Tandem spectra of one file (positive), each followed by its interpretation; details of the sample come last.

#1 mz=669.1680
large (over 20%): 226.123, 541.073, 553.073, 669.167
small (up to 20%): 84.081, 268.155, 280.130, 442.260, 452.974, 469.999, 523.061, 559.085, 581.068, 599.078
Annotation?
By mass alone: 84.081 C5H10N+. Formula candidates: C30H29N4O14+ (score 0.15, explains 92%). Retention 5.7 min.

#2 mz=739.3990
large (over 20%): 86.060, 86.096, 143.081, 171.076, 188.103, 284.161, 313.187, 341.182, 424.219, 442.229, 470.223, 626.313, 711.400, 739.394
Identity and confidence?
By mass alone: 171.076 C7H11N2O3+, 143.081 C6H11N2O2+, 86.096 C5H12N+, 86.060 C4H8NO+. Retention 5.6 min.

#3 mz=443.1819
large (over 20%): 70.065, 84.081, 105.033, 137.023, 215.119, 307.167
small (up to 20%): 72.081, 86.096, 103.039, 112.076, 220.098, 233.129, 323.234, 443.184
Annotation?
Formula candidates: C23H27N2O7+ (score 0.69, explains 92%). Top candidate: [M+H]+ of C23H26N2O7. If C23H27N2O7+: peaks explained: 307.167 C16H23N2O4+, 233.129 C13H17N2O2+, 220.098 C12H14NO3+, 215.119 C13H15N2O+, 137.023 C7H5O3+, 112.076 C6H10NO+, 105.033 C7H5O+, 103.039 C4H7O3+, 86.096 C5H12N+, 84.081 C5H10N+, 72.081 C4H10N+, 70.065 C4H8N+. Retention 5.6 min.

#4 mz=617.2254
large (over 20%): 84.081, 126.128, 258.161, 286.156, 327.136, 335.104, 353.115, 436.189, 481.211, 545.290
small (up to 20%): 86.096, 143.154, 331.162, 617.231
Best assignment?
By mass alone: 143.154 C8H19N2+, 126.128 C8H16N+, 86.096 C5H12N+, 84.081 C5H10N+. Retention 5.6 min.

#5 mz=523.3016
large (over 20%): 98.060 [C5H8NO+], 120.081 [C8H10N+], 154.086 [C8H12NO2+], 208.133 [C12H18NO2+], 233.165 [C14H21N2O+], 263.140 [C14H19N2O3+], 268.155 [C14H22NO4+], 273.180, 330.207 [C20H28NO3+ loss of C7H15NO5], 332.223 [C20H30NO3+ loss of C7H13NO5], 427.260 [C25H35N2O4+ loss of C2H8O4], 445.270 [C25H37N2O5+ loss of C2H6O3], 463.281 [C25H39N2O6+ loss of C2H4O2], 523.301 [C27H43N2O8+ (precursor)]
What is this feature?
Likely formula C27H42N2O8 ([M+H]+, ion C27H43N2O8+). Retention 5.6 min.

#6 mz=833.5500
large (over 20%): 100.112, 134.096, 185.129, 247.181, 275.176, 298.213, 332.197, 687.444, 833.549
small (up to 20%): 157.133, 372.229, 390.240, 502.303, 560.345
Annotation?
By mass alone: 157.133 C8H17N2O+, 134.096 C9H12N+, 100.112 C6H14N+. Retention 5.7 min.

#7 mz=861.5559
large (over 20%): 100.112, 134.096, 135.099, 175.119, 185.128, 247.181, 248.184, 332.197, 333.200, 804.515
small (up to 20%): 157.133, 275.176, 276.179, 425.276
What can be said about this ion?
By mass alone: 157.133 C8H17N2O+, 134.096 C9H12N+, 100.112 C6H14N+. Retention 5.8 min.

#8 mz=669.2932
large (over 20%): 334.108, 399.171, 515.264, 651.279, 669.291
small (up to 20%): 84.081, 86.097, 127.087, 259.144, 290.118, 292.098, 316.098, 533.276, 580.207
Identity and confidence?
By mass alone: 127.087 C6H11N2O+, 86.097 C5H12N+, 84.081 C5H10N+. Formula candidates: C37H41N4O8+ (score 0.35, explains 100%). Retention 5.6 min.

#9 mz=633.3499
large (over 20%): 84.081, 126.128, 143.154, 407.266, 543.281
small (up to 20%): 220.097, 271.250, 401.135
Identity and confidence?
By mass alone: 143.154 C8H19N2+, 126.128 C8H16N+, 84.081 C5H10N+. Formula candidates: C32H49N4O9+ (score 0.49, explains 98%). Retention 5.6 min.

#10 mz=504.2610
large (over 20%): 86.097 [C5H12N+], 141.102 [C7H13N2O+], 159.092 [C10H11N2+], 272.176 [C16H22N3O+], 300.171 [C17H22N3O2+]
small (up to 20%): 70.065 [C4H8N+], 113.107 [C6H13N2+], 130.065 [C9H8N+], 132.081 [C9H10N+], 170.060 [C11H8NO+], 187.087 [C11H11N2O+], 188.071 [C11H10NO2+], 245.092 [C13H13N2O3+], 391.177 [C22H23N4O3+ loss of C6H11NO]
What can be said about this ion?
Tentatively CCC(C)C(N)C(=O)NC(Cc1c[nH]c2ccccc12)C(=O)NC(Cc1c[nH]c2ccccc12)C(=O)O or a related isomer (C28H33N5O4, [M+H]+). Class: Polypeptides. Retention 5.7 min.
Possible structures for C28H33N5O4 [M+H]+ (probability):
- CCC(C)C(N)C(=O)NC(Cc1c[nH]c2ccccc12)C(=O)NC(Cc1c[nH]c2ccccc12)C(=O)O 0.42
- something else 0.58

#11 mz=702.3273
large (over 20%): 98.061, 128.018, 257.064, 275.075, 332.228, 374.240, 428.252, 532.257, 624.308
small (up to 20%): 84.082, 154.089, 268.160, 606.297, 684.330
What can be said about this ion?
Not annotated. Retention 5.7 min.

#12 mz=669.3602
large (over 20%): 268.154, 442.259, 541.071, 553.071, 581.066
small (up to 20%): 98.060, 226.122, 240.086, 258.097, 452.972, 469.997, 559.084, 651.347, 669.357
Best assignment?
Not annotated. Retention 5.7 min.

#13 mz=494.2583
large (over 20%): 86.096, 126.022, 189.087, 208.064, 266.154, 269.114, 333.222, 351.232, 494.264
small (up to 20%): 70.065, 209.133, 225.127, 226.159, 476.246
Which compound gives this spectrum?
By mass alone: 86.096 C5H12N+, 70.065 C4H8N+. Retention 5.7 min.

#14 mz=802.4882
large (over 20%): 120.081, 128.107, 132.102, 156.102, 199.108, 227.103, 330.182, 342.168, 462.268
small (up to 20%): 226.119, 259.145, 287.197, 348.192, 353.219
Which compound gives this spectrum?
By mass alone: 156.102 C8H14NO2+, 132.102 C6H14NO2+, 128.107 C7H14NO+, 120.081 C8H10N+. Retention 5.6 min.

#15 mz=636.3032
large (over 20%): 84.081 [C5H10N+], 120.081 [C8H10N+], 220.098 [C12H14NO3+], 350.188, 353.220
small (up to 20%): 86.096 [C5H12N+], 89.107 [C4H13N2+], 200.129 [C10H18NO3+], 210.092 [C14H12NO+], 217.203 [C10H25N4O+], 259.145, 301.083, 302.067, 378.183
Annotation?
Ion formula probably C33H42N5O8+. Retention 5.6 min.

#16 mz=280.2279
large (over 20%): 86.097 [C5H12N+ loss of C12H18O2], 93.070 [C7H9+ loss of C10H21NO2], 107.086 [C8H11+ loss of C9H19NO2], 121.101 [C9H13+ loss of C8H17NO2], 136.112 [C9H14N+ loss of C8H16O2], 150.128 [C10H16N+ loss of C7H14O2], 163.149 [C12H19+ loss of C5H11NO2], 178.160 [C12H20N+ loss of C5H10O2], 179.167, 280.228 [C17H30NO2+ (precursor)]
small (up to 20%): 164.144 [C11H18N+ loss of C6H12O2], 208.134 [C12H18NO2+ loss of C5H12], 236.165 [C14H22NO2+ loss of C3H8], 250.181 [C15H24NO2+ loss of C2H6]
Best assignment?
Ion formula probably C17H30NO2+. Retention 5.7 min.

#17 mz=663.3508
large (over 20%): 86.096 [C5H12N+], 141.102 [C7H13N2O+], 171.113 [C8H15N2O2+], 199.108 [C9H15N2O3+], 267.134 [C13H19N2O4+], 268.138, 364.187 [C18H26N3O5+], 365.190 [C27H25O+]
small (up to 20%): 84.081 [C5H10N+], 172.116, 200.111, 300.171 [C17H22N3O2+], 301.174, 347.179 [C27H23+]
What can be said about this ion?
Ion formula probably C35H47N6O7+. Retention 5.7 min.

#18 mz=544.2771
large (over 20%): 127.087 [C6H11N2O+], 169.134 [C9H17N2O+], 188.143 [C13H18N+], 197.128 [C10H17N2O2+], 245.165 [C15H21N2O+], 263.139 [C14H19N2O3+], 272.161 [C12H22N3O4+], 273.160 [C16H21N2O2+]
small (up to 20%): 132.081 [C9H10N+], 229.134 [C14H17N2O+], 257.129 [C15H17N2O2+], 320.161 [C16H22N3O4+], 431.229 [C22H31N4O5+ loss of C5H7NO2], 441.286 [C25H37N4O3+ loss of C2HNO4]
Identity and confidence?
Likely formula C27H37N5O7 ([M+H]+, ion C27H38N5O7+). Retention 5.6 min.

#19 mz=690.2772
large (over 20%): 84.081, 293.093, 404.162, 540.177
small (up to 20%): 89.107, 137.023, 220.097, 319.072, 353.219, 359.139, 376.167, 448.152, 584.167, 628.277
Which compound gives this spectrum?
By mass alone: 89.107 C4H13N2+, 84.081 C5H10N+. Formula candidates: C35H40N5O10+ (score 0.21, explains 100%). Retention 5.7 min.

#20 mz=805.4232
large (over 20%): 127.087 [C6H11N2O+], 155.082 [C7H11N2O2+], 170.060 [C11H8NO+], 171.077 [C7H11N2O3+], 192.066 [C10H10NO3+], 215.082 [C12H11N2O2+], 229.119 [C10H17N2O4+], 256.166 [C12H22N3O3+], 284.161, 286.141, 415.219, 416.222, 442.260, 805.423 [C39H58N8NaO9+ (precursor)]
What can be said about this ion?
Ion formula probably C39H58N8NaO9+. Another ion of the same compound would help confirm this. Retention 5.8 min.

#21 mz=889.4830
large (over 20%): 217.134 [C13H17N2O+], 229.155 [C11H21N2O3+], 383.230, 456.247, 627.350 [C32H47N6O7+]
small (up to 20%): 127.087 [C6H11N2O+], 136.076 [C8H10NO+], 155.082 [C7H11N2O2+], 235.145 [C13H19N2O2+], 245.129 [C14H17N2O2+], 263.139 [C14H19N2O3+], 286.177, 399.204, 889.480 [C46H65N8O10+ (precursor)]
Which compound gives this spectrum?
Tentatively CCC(C)C(NC(=O)C1CCCN1C(=O)CNC(=O)C1CCCN1C(=O)C(Cc1ccccc1)NC(=O)C1CCCN1C(=O)C(Cc1ccc(O)cc1)NC(=O)C(N)C(C)C)C(=O)O or a related isomer (C46H64N8O10, [M+H]+). Retention 5.7 min.
Possible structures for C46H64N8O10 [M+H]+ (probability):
- CCC(C)C(NC(=O)C1CCCN1C(=O)CNC(=O)C1CCCN1C(=O)C(Cc1ccccc1)NC(=O)C1CCCN1C(=O)C(Cc1ccc(O)cc1)NC(=O)C(N)C(C)C)C(=O)O 0.37
- CCC(C)C(NC(=O)C1CCCN1C(=O)CNC(=O)C1CCCN1C(=O)C(Cc1ccccc1)NC(=O)C1CCCN1C(=O)C(NC(=O)C(N)Cc1ccc(O)cc1)C(C)C)C(=O)O (in silico) 0.03
- something else 0.60

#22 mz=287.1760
large (over 20%): 130.065 [C9H8N+ loss of C8H15NO2], 144.081 [C10H10N+ loss of C7H13NO2], 146.060 [C9H8NO+ loss of C8H15NO], 168.081 [C12H10N+ loss of C5H13NO2], 188.071 [C11H10NO2+ loss of C6H13N], 210.128 [C15H16N+ loss of C2H7NO2], 214.159 [C15H20N+ loss of C2H3NO2], 224.143 [C16H18N+ loss of CH5NO2], 270.149 [C17H20NO2+ loss of NH3]
small (up to 20%): 57.070 [C4H9+], 86.096 [C5H12N+], 118.065 [C8H8N+ loss of C9H15NO2], 132.081 [C9H10N+ loss of C8H13NO2], 182.097 [C13H12N+ loss of C4H11NO2]
Annotation?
Tentatively CCCCCC1NC(C(=O)O)Cc2c1[nH]c1ccccc21 or a related isomer (C17H22N2O2, [M+H]+). Retention 5.7 min.
Possible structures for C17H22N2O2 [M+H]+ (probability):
- CCCCCC1NC(C(=O)O)Cc2c1[nH]c1ccccc21 0.39
- something else 0.61

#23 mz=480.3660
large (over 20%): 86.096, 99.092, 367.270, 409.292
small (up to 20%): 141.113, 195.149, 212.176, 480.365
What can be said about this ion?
By mass alone: 141.113 C6H13N4+, 99.092 C5H11N2+, 86.096 C5H12N+. Retention 5.8 min.

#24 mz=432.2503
large (over 20%): 86.096 [C5H12N+], 136.076 [C8H10NO+]
small (up to 20%): 128.107 [C7H14NO+], 134.096 [C9H12N+], 155.118 [C8H15N2O+], 269.187 [C14H25N2O3+ loss of C9H9NO2]
Which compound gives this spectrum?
Ion formula probably C23H34N3O5+. Retention 5.8 min.

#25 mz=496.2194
large (over 20%): 72.081 [C4H10N+], 215.082 [C12H11N2O2+], 360.203 [C18H26N5O3+ loss of C7H4O3]
small (up to 20%): 70.065 [C4H8N+], 84.081 [C5H10N+], 161.035 [C8H5N2O2+], 189.102 [C11H13N2O+], 206.129 [C11H16N3O+], 244.108 [C13H14N3O2+], 496.218 [C25H30N5O6+ (precursor)]
Identity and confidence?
Likely formula C25H29N5O6 ([M+H]+, ion C25H30N5O6+). Retention 5.6 min.

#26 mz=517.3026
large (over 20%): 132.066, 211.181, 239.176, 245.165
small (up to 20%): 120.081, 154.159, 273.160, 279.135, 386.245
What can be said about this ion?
By mass alone: 154.159 C10H20N+, 132.066 C5H10NO3+, 120.081 C8H10N+. Formula candidates: C27H41N4O6+ (score 0.36, explains 100%). Retention 5.7 min.

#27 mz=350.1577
large (over 20%): 98.060 [C5H8NO+], 153.091 [C9H13O2+ loss of C7H12NNaO4], 220.095 [C10H15NNaO3+ loss of C6H10O3], 268.155 [C14H22NO4+ loss of C2H3NaO2], 290.137 [C14H21NNaO4+ loss of C2H4O2], 350.158 [C16H25NNaO6+ (precursor)]
small (up to 20%): 86.060 [C4H8NO+], 93.070 [C7H9+], 97.065 [C6H9O+], 99.044 [C5H7O2+], 107.086 [C8H11+], 125.096 [C8H13O+], 135.081 [C9H11O+], 152.107 [C9H14NO+ loss of C7H11NaO5]
Annotation?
Ion formula probably C16H25NNaO6+. Retention 5.7 min.
Possible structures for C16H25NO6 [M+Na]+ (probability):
- CC(=O)OC(C)C=CC(=O)NC1CC(C)C(CC(=O)O)OC1C (in silico) 0.08
- CC(=O)OCC=C(C)C(=O)NC1OC(CC(=O)O)C(C)CC1C (in silico) 0.03
- something else 0.89

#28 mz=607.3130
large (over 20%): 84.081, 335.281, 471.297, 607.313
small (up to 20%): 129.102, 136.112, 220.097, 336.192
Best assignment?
By mass alone: 136.112 C9H14N+, 129.102 C6H13N2O+, 84.081 C5H10N+. Formula candidates: C33H43N4O7+ (score 0.17, explains 100%). Retention 5.7 min.

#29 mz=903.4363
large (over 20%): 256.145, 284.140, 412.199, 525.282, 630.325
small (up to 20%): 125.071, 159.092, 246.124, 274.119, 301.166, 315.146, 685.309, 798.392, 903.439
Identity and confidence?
By mass alone: 159.092 C10H11N2+, 125.071 C6H9N2O+. Retention 5.7 min.

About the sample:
Organism or sample type: Burkholderia
Acquired on: Orbitrap ID-X
Medium: 2S4G
Extract: butanol
Method: Orbitrap ID-X LC-MS/MS
Title: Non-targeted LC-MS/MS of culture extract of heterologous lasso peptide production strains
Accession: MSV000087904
